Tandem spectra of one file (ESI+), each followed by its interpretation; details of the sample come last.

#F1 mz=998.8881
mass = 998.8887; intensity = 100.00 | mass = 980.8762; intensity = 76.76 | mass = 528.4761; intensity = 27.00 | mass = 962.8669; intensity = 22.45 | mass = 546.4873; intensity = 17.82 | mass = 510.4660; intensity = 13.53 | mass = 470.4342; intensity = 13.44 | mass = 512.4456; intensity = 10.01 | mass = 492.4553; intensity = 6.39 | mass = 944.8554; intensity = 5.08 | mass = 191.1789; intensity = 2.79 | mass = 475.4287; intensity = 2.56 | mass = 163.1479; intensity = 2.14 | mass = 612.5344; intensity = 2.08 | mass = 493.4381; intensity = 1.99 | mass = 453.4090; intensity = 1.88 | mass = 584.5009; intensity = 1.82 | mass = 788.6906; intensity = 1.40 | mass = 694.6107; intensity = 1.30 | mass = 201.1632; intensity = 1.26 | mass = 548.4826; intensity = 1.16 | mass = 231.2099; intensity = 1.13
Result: Losses from the precursor: H2O to 980.8762, 2 H2O to 962.8669. Formula: undetermined. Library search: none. Retention 31.8 min.

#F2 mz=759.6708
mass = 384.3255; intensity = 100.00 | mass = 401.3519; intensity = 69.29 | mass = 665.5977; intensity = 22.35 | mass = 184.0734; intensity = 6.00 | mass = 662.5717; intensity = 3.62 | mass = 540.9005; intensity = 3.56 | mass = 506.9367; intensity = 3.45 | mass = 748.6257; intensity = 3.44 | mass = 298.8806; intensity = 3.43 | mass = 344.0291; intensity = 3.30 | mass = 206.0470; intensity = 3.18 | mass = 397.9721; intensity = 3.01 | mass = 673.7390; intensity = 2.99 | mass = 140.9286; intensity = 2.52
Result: Formula candidates: C44H92N2O5P+ (score 0.12, explains 67%). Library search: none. Retention 31.8 min.

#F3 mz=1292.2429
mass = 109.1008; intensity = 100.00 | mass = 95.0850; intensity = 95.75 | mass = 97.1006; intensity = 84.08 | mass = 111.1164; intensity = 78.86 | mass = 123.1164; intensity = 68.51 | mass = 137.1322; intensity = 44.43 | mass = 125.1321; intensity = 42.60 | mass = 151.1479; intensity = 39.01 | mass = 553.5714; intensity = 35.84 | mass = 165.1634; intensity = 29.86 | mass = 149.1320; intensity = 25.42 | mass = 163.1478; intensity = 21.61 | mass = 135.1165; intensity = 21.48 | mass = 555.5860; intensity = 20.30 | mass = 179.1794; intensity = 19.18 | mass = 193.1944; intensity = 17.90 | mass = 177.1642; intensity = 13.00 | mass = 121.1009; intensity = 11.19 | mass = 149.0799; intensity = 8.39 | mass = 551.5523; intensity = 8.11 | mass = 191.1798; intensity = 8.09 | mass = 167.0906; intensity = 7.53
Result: By mass alone: 165.1634 C12H21+, 163.1478 C12H19+, 151.1479 C11H19+, 149.1320 C11H17+, 137.1322 C10H17+, 135.1165 C10H15+, 125.1321 C9H17+, 123.1164 C9H15+, 121.1009 C9H13+, 111.1164 C8H15+, 109.1008 C8H13+, 97.1006 C7H13+, 95.0850 C7H11+. Formula: undetermined. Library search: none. Retention 31.8 min.

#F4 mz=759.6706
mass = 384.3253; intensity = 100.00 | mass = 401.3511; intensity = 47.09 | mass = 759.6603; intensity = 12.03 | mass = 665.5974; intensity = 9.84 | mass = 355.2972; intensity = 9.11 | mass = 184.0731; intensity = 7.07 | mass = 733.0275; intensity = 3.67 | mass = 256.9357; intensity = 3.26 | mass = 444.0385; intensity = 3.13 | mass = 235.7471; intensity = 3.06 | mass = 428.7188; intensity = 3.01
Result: Formula candidates: C44H92N2O5P+ (score 0.16, explains 74%). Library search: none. Retention 32.0 min.

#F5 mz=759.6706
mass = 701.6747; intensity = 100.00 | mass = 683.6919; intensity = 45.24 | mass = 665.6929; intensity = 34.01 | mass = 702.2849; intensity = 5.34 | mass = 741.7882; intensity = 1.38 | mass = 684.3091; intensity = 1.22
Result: Formula candidates: C44H92N2O5P+ (score 0.09, explains 83%). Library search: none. Retention 32.0 min.

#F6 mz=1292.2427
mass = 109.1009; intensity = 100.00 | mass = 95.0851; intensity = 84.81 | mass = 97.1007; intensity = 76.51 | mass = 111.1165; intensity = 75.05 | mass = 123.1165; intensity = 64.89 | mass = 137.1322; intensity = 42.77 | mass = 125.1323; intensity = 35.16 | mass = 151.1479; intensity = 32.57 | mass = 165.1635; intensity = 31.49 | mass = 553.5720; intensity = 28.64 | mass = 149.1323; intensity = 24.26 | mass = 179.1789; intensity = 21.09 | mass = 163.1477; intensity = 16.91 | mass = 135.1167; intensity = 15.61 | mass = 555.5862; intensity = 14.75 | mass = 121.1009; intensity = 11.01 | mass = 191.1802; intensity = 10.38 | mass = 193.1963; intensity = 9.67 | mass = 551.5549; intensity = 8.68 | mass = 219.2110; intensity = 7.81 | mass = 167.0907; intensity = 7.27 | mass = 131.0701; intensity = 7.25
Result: By mass alone: 165.1635 C12H21+, 163.1477 C12H19+, 151.1479 C11H19+, 149.1323 C11H17+, 137.1322 C10H17+, 135.1167 C10H15+, 131.0701 C6H11O3+, 125.1323 C9H17+, 123.1165 C9H15+, 121.1009 C9H13+, 111.1165 C8H15+, 109.1009 C8H13+, 97.1007 C7H13+, 95.0851 C7H11+. Formula: undetermined. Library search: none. Retention 32.0 min.

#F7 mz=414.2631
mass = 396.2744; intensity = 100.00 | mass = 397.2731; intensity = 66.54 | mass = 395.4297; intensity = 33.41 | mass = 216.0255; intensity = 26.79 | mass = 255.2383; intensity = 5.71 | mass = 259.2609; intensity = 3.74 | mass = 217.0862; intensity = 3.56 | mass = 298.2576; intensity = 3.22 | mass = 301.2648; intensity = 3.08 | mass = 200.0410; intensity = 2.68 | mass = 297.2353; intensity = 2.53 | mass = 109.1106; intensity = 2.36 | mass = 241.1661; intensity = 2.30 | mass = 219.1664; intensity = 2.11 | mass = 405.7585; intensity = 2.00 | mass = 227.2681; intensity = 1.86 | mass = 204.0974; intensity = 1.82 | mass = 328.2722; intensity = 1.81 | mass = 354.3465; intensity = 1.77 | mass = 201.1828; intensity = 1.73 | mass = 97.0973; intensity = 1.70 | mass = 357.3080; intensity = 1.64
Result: Composition C25H36NO4+; not identified further. This scan alone may not settle the call. Some main peaks are unassigned, so the spectrum may be mixed. Retention 32.1 min.

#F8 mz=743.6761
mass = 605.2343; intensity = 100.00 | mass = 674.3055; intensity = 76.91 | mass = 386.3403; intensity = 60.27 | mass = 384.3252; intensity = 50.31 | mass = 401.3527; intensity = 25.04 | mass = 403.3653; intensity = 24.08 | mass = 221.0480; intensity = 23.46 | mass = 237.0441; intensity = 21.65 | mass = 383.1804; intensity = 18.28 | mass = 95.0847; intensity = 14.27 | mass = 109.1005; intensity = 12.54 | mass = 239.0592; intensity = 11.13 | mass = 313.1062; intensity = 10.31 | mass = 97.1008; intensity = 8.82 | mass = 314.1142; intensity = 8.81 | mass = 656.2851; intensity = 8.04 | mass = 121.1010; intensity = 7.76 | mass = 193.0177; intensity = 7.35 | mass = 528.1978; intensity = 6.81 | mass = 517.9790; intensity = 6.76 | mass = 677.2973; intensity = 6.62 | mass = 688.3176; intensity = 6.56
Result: By mass alone: 121.1010 C9H13+, 109.1005 C8H13+, 97.1008 C7H13+, 95.0847 C7H11+. Formula: undetermined. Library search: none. Retention 32.1 min.

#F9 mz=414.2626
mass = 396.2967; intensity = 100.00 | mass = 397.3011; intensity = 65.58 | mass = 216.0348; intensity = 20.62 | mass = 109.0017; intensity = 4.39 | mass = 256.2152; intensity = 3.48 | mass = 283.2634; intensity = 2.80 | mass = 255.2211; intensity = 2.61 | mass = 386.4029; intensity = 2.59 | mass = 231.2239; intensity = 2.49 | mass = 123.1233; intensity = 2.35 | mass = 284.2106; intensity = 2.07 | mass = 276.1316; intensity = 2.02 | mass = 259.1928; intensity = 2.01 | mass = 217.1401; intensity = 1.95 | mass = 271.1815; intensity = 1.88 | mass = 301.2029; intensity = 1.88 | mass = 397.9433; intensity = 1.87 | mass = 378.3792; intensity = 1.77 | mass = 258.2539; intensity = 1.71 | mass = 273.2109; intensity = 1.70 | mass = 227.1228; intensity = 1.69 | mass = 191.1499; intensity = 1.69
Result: Composition C25H36NO4+; not identified further. This scan alone may not settle the call. Some main peaks are unassigned, so the spectrum may be mixed. Retention 32.2 min.

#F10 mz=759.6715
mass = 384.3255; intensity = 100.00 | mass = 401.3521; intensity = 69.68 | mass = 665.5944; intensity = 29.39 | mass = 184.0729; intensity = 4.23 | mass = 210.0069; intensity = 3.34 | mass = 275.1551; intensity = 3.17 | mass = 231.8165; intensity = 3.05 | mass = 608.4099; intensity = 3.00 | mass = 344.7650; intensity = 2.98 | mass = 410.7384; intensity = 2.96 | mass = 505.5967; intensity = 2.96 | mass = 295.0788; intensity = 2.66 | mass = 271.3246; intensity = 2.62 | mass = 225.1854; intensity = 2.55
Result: Formula candidates: C44H92N2O5P+ (score 0.21, explains 69%). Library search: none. Retention 32.3 min.

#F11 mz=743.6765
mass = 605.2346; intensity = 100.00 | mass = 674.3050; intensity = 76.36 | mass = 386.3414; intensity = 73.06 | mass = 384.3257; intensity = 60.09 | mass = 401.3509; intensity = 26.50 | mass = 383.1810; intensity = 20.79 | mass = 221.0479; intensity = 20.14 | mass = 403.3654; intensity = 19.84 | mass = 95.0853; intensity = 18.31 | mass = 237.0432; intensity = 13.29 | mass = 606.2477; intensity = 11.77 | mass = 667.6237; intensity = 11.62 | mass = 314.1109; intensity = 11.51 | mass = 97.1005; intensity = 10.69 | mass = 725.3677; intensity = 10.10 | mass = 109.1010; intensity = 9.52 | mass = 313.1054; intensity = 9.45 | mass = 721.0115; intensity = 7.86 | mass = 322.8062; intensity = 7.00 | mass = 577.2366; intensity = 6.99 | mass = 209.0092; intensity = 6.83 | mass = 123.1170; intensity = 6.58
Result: Tentative composition C49H88N2NaO+. This scan alone may not settle the call. Retention 32.3 min.

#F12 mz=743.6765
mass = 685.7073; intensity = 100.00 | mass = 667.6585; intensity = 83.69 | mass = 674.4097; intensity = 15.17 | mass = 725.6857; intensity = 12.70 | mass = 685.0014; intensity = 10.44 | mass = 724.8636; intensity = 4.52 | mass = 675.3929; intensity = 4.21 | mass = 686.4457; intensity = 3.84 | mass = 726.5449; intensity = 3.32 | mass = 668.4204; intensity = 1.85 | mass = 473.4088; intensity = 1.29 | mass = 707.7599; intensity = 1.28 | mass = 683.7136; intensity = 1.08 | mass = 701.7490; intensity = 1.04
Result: Tentative composition C49H88N2NaO+. This scan alone may not settle the call. Some main peaks are unassigned, so the spectrum may be mixed. Retention 32.3 min.

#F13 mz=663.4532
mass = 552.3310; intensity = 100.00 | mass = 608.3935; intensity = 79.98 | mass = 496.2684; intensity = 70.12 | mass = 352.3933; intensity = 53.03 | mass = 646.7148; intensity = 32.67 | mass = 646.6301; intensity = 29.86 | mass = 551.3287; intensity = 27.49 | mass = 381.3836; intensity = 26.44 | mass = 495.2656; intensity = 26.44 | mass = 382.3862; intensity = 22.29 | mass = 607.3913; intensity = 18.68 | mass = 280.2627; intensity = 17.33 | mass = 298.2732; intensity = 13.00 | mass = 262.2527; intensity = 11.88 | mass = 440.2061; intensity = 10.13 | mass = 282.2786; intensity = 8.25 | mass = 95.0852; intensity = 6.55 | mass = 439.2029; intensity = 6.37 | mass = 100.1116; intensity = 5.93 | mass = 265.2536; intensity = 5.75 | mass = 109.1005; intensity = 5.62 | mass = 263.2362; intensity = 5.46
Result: Composition C42H64O4P+; not identified further. Retention 32.3 min.

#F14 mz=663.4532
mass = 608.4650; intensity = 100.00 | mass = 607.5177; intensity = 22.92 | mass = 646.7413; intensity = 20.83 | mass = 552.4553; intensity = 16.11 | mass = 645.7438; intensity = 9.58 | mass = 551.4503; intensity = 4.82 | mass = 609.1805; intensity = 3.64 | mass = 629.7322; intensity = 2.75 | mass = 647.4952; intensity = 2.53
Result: Composition C42H64O4P+; not identified further. This scan alone may not settle the call. Some main peaks are unassigned, so the spectrum may be mixed. Retention 32.3 min.

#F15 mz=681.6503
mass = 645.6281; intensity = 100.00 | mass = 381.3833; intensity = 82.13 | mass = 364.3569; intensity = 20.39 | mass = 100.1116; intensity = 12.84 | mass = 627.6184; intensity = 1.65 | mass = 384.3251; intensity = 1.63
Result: Tentatively CCCCCCC(O)CCCCCCCCCCC(=O)NCCCCCCNC(=O)CCCCCCCCCCC(O)CCCCCC or a related isomer (C42H84N2O4, [M+H]+). (p = 0.58). Retention 32.3 min.
Candidates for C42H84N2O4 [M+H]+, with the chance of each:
  58% CCCCCCC(O)CCCCCCCCCCC(=O)NCCCCCCNC(=O)CCCCCCCCCCC(O)CCCCCC
  42% none of these
Fragment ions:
  100.1116 C6H14N+
  364.3569 C24H46NO+
  381.3833 C24H49N2O+
  645.6281 C42H81N2O2+ (2 H2O lost)

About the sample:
Source given for the study: soil microbial community
MS platform: LTQ Orbitrap Velos Pro
Study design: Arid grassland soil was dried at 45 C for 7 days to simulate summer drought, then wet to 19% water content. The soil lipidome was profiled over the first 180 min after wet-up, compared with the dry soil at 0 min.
Time: 10 min after wet-up
Method: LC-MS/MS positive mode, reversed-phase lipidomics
Material: arid grassland soil
Treatment: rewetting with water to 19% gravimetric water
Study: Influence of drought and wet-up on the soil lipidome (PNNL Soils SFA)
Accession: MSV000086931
